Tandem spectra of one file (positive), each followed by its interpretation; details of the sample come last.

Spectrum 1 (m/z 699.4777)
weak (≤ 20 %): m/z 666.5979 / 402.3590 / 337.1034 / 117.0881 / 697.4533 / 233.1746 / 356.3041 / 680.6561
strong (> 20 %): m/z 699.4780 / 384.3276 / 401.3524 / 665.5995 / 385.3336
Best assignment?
A weak lead: PC 30:4, C38H68NO8P, [M+H]+. The selected precursor is its M+1 isotope peak. Retention time: 9.1 min.

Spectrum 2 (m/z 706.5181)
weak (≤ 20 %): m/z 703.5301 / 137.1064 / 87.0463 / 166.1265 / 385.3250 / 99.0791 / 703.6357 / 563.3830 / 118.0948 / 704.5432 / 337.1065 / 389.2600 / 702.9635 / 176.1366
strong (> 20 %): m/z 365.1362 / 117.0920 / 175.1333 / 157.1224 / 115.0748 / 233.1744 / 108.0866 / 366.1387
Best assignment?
Tentative composition C41H73NO6P+. Another ion of the same compound would help confirm this. Retention time: 9.2 min.

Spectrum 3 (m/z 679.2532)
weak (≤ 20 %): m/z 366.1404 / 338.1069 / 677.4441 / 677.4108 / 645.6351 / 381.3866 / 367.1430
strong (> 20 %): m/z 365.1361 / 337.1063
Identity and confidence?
Ranked ion formulas (unconfirmed): C38H40NaO10+ 0.09. Retention time: 9.3 min.

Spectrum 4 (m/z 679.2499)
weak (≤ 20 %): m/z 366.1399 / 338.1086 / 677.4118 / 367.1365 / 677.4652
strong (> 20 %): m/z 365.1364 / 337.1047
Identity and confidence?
Ranked ion formulas (unconfirmed): C29H43O18+ 0.08. Retention time: 9.3 min.

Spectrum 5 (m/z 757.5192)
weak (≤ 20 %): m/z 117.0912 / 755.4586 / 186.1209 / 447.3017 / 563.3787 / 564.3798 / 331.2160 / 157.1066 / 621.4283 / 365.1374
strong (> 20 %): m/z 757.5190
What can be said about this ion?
Tentative composition C42H75N2NaO6P+. Another ion of the same compound would help confirm this. Retention time: 9.4 min.
Peak formulas, by exact mass: 117.0912 = C6H13O2+; 757.5190 = C42H75N2NaO6P+ precursor

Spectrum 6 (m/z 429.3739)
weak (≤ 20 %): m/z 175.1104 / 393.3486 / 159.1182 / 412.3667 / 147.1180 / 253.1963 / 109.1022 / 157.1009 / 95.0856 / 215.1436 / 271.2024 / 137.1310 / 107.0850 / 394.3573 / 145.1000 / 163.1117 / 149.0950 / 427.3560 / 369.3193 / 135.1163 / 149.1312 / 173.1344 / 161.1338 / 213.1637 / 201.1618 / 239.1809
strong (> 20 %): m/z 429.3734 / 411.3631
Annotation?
Tentatively CCC(CCC(C)C1CCC2C3C(=O)C=C4CC(O)CCC4(C)C3CCC12C)C(C)C or a related isomer (C29H48O2, [M+H]+). Likely class: Steroids and steroid derivatives. Retention time: 9.4 min.
Candidates for C29H48O2 [M+H]+, with the chance of each: CCC(CCC(C)C1CCC2C3C(=O)C=C4CC(O)CCC4(C)C3CCC12C)C(C)C, p=0.24; 6alpha-hydroxystigmast-4-en-3-one, CCC(CCC(C)C1CCC2C3CC(O)C4=CC(=O)CCC4(C)C3CCC12C)C(C)C, p=0.10; CCC(CCC(C)C1CCC2C3C(C=O)=C4CC(O)CCC4(C)C3CCC12C)C(C)C, p=0.05; something else, p=0.61
Peak formulas, by exact mass: 95.0856 = C7H11+; 107.0850 = C8H11+; 109.1022 = C8H13+; 135.1163 = C10H15+; 137.1310 = C10H17+; 145.1000 = C11H13+; 147.1180 = C11H15+; 149.0950 = C10H13O+; 149.1312 = C11H17+; 157.1009 = C12H13+; 159.1182 = C12H15+; 161.1338 = C12H17+; 163.1117 = C11H15O+; 173.1344 = C13H17+; 175.1104 = C12H15O+; 201.1618 = C15H21+; 213.1637 = C16H21+; 215.1436 = C15H19O+; 369.3193 = C26H41O+ (loss of C3H8O); 393.3486 = C29H45+ (loss of 2 H2O); 411.3631 = C29H47O+ (loss of H2O); 429.3734 = C29H49O2+ precursor

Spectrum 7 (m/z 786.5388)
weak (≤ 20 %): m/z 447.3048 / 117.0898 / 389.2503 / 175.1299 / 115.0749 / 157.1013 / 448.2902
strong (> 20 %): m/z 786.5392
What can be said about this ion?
A weak lead: PC O-36:6, C44H78NO7P, [M+Na]+. Another ion of the same compound would help confirm this. Retention time: 9.5 min.
Peak formulas, by exact mass: 115.0749 = C6H11O2+; 117.0898 = C6H13O2+; 157.1013 = C12H13+; 786.5392 = C44H78NNaO7P+ precursor

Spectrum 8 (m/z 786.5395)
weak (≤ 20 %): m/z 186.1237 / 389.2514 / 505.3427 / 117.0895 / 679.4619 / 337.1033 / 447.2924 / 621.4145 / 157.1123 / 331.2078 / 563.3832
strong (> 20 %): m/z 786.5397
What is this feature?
Likely the lipid PC O-36:6 (C44H78NO7P, [M+Na]+). Another ion of the same compound would help confirm this. Retention time: 9.6 min.
Peak formulas, by exact mass: 117.0895 = C6H13O2+; 186.1237 = C11H17NNa+; 786.5397 = C44H78NNaO7P+ precursor

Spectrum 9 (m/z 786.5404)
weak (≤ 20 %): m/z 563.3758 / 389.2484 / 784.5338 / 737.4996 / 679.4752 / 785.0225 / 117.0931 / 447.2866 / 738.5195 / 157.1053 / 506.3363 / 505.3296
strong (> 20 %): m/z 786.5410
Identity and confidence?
Tentative composition C44H78NNaO7P+. Another ion of the same compound would help confirm this. Retention time: 9.7 min.
Peak formulas, by exact mass: 117.0931 = C6H13O2+; 738.5195 = C43H74NNaO5P+ (loss of CH4O2); 786.5410 = C44H78NNaO7P+ precursor

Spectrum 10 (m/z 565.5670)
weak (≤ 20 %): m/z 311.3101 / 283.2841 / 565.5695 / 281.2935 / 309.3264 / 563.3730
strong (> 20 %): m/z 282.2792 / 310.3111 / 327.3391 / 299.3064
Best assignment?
Likely N-[2-(hexadecanoylamino)ethyl]octadecanamide, CCCCCCCCCCCCCCCCCC(=O)NCCNC(=O)CCCCCCCCCCCCCCC or a close isomer (C36H72N2O2, [M+H]+). Likely class: Fatty Acyls. Retention time: 9.7 min.
Candidates for C36H72N2O2 [M+H]+, with the chance of each: N-[2-(hexadecanoylamino)ethyl]octadecanamide, CCCCCCCCCCCCCCCCCC(=O)NCCNC(=O)CCCCCCCCCCCCCCC, p=0.73; something else, p=0.27
Peak formulas, by exact mass: 281.2935 = C18H37N2+; 282.2792 = C18H36NO+; 299.3064 = C18H39N2O+; 309.3264 = C20H41N2+; 310.3111 = C20H40NO+; 327.3391 = C20H43N2O+; 565.5695 = C36H73N2O2+ precursor

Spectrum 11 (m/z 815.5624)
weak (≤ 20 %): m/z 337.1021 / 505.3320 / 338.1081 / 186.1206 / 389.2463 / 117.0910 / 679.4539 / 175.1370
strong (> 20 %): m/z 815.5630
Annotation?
Tentative composition C46H81NaO8P+. Another ion of the same compound would help confirm this. Retention time: 9.7 min.
Peak formulas, by exact mass: 117.0910 = C6H13O2+; 815.5630 = C46H81NaO8P+ precursor

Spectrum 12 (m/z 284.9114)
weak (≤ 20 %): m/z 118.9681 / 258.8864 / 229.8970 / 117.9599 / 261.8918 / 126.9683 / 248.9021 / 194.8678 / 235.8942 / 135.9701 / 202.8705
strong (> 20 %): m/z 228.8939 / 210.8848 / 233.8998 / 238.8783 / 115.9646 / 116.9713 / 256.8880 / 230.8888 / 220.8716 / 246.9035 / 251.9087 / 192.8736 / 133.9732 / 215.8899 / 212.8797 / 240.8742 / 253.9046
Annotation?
Likely inorganic or metal-containing ion. Retention time: 10.3 min.

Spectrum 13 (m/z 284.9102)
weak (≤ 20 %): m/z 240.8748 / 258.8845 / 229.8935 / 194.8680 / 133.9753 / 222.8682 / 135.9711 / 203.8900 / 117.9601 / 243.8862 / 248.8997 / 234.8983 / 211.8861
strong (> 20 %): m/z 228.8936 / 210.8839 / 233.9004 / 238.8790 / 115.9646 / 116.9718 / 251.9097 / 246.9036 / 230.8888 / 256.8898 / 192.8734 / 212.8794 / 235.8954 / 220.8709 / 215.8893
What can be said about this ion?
Likely inorganic or metal-containing ion. Retention time: 10.7 min.

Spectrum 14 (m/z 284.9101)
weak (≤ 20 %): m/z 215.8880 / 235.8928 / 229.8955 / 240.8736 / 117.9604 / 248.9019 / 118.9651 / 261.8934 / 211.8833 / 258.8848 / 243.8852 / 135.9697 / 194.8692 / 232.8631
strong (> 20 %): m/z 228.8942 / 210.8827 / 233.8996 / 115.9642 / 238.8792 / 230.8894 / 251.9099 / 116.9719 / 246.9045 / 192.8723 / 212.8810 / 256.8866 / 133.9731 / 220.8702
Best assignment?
Likely inorganic or metal-containing ion. Retention time: 11.3 min.

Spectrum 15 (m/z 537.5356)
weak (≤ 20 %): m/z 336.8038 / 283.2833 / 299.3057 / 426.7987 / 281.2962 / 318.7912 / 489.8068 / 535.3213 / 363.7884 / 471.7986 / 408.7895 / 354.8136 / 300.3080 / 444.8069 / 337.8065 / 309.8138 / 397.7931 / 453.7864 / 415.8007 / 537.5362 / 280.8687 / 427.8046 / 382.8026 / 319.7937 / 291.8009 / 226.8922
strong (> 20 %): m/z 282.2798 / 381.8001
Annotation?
Tentatively N-[2-(hexadecanoylamino)ethyl]hexadecanamide, CCCCCCCCCCCCCCCC(=O)NCCNC(=O)CCCCCCCCCCCCCCC or a related isomer (C34H68N2O2, [M+H]+). Retention time: 11.3 min.
Candidates for C34H68N2O2 [M+H]+, with the chance of each: N-[2-(hexadecanoylamino)ethyl]hexadecanamide, CCCCCCCCCCCCCCCC(=O)NCCNC(=O)CCCCCCCCCCCCCCC, p=0.65; something else, p=0.35
Peak formulas, by exact mass: 281.2962 = C18H37N2+; 282.2798 = C18H36NO+; 299.3057 = C18H39N2O+; 537.5362 = C34H69N2O2+ precursor

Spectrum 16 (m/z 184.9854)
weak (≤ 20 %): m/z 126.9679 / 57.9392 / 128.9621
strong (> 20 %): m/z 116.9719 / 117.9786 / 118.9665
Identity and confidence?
Likely inorganic or metal-containing ion. Retention time: 11.6 min.

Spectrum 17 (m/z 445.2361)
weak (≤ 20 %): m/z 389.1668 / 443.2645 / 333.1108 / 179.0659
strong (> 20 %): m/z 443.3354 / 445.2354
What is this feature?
Tentative composition C20H39NaO7P+. Another ion of the same compound would help confirm this. Some main peaks are unassigned, so the spectrum may be mixed. Retention time: 11.7 min.

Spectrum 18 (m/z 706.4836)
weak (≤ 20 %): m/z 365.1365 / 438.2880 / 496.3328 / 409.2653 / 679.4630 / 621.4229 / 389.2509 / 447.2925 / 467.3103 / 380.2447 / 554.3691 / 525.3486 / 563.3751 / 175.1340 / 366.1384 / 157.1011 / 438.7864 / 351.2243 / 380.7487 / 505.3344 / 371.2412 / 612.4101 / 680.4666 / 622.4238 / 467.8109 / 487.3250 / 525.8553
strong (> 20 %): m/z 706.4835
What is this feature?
Ranked ion formulas (unconfirmed): C40H69NO7P+ 0.17. Retention time: 11.7 min.

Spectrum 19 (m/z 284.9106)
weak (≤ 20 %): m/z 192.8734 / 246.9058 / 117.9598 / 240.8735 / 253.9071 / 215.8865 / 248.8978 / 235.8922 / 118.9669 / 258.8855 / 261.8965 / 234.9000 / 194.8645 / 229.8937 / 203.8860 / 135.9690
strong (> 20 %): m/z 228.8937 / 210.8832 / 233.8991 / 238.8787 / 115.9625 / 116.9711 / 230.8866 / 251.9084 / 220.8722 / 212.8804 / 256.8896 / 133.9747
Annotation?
Likely inorganic or metal-containing ion. Retention time: 11.8 min.

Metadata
Sample origin: Homo sapiens
Mass spectrometer: maXis
Preparation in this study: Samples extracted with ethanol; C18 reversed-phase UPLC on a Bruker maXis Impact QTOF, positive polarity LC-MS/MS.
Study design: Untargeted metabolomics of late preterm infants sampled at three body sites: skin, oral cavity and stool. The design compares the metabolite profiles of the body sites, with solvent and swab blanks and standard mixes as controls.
Method: C18 RP-UPLC maXis Impact positive mode
Clinical group: healthy late preterm infant
Material: skin swab
Tags: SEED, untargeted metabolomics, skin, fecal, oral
